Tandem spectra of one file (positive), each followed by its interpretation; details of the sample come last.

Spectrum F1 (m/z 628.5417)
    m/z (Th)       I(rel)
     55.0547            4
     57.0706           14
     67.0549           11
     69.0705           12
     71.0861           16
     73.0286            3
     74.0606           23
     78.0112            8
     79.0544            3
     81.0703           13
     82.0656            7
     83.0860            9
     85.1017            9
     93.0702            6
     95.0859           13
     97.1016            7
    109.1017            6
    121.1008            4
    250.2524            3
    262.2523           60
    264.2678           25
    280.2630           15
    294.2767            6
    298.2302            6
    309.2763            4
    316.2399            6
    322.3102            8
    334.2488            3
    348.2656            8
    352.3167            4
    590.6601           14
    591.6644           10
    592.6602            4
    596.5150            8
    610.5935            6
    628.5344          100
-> By mass alone: 109.1017 C8H13+, 97.1016 C7H13+, 95.0859 C7H11+, 93.0702 C7H9+, 85.1017 C6H13+, 83.0860 C6H11+, 82.0656 C5H8N+, 81.0703 C6H9+, 79.0544 C6H7+, 74.0606 C3H8NO+, 73.0286 C3H5O2+, 71.0861 C5H11+, 69.0705 C5H9+, 67.0549 C5H7+, 55.0547 C4H7+. Eluted at 972 s.

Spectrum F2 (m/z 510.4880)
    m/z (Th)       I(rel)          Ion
     55.0550            4      C4H7+
     57.0707           56      C4H9+
     58.0658           16     C3H8N+
     69.0704           17      C5H9+
     71.0862           58     C5H11+
     72.0449            5    C3H6NO+
     73.0289           17    C3H5O2+
     81.0705            5      C6H9+
     83.0860           15     C6H11+
     85.1016           37     C6H13+
     89.0602            7
     95.0857            6     C7H11+
     97.0649            4     C6H9O+
     97.1015            6     C7H13+
     99.1178            4     C7H15+
    100.0758            5   C5H10NO+
    101.0600           14    C5H9O2+
    109.1011            4     C8H13+
    111.0442            7    C6H7O2+
    118.0495           25   C4H8NO3+
    125.0959           28    C8H13O+
    129.0547           18    C6H9O3+
    146.1550            4   C8H20NO+
    147.0652            7
    291.8429            4
    311.2567            8
    329.2674            4
    338.3769           89
    339.3842            5
    368.3893            8  C24H50NO+
    394.4010            8
    398.3635           14 C24H48NO3+
    412.4141           22
    454.4236           83
    469.3282           23
    510.4867          100  precursor
-> Ion formula probably C32H64NO3+. This ion alone may not settle the call. Eluted at 973 s.

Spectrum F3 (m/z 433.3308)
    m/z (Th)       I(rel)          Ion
     54.9386            4
     57.0707           52      C4H9+
     71.0862          100     C5H11+
     85.1017           85     C6H13+
     89.0601           27
     92.0174            7
     92.0237           24
    108.9598            4
    116.9678           22
    119.0652            5
    133.0856            8
    134.9782            6
    149.0231           90    C8H5O3+
    195.0359           17
    237.0825            7
    372.8689            4
    379.1892            4
    431.0617            5
-> Tentatively CCCCCCCCCCOC(=O)c1ccccc1C(=O)OCCC(C)CC(C)(C)C or a related isomer (C27H44O4, [M+H]+). Likely class: Benzene and substituted derivatives. Eluted at 975 s.

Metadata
Sample origin: Homo sapiens
Instrument: Q-Exactive MS
Study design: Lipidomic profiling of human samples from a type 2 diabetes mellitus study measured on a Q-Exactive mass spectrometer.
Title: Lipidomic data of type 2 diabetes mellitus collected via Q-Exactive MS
